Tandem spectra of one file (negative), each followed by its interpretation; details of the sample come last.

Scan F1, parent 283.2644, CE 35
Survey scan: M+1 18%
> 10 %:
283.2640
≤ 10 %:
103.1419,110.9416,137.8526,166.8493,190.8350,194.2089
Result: Tentative composition C18H35O2-. tR 114 s.

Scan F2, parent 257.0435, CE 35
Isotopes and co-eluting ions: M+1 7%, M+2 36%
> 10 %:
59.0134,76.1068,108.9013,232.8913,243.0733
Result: Reads as inorganic or metal-containing ion. A better scan would help confirm this. tR 117 s.

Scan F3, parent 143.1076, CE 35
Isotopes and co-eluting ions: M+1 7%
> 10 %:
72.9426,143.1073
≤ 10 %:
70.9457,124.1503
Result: Ion formula C8H15O2-; adduct and structure open. A better scan would help confirm this. tR 119 s.

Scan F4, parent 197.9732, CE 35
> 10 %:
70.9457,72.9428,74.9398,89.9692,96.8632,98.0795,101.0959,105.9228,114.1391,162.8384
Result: Reads as inorganic or metal-containing ion. tR 118 s.

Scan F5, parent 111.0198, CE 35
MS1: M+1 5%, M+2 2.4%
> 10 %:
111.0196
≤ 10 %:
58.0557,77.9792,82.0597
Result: Ion formula C4H3N2O2-; adduct and structure open. A better scan would help confirm this. tR 117 s.

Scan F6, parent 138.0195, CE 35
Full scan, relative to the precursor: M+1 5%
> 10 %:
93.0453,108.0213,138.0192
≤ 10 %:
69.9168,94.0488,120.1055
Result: Ion C6H4NO3-, likely [M-H]- of C6H5NO3; structure open. tR 115 s.

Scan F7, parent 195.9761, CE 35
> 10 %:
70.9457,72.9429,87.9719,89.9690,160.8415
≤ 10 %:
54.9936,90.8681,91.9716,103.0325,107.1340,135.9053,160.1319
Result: Reads as inorganic or metal-containing ion. tR 116 s.

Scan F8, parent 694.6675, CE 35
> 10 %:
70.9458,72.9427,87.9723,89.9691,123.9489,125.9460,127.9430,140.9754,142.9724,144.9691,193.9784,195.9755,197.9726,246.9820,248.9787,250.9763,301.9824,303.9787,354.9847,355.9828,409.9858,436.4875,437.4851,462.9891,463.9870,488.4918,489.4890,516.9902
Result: Reads as inorganic or metal-containing ion. The spectrum may be mixed. tR 118 s.

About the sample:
Sample origin: Vibrio cholerae
Instrument: Thermo Fusion Orbitrap
Sample: method: hilic neg; material: bacterial cells; strain: N16961 background; factor: mutanat; sample source: Bacterial origin
Study: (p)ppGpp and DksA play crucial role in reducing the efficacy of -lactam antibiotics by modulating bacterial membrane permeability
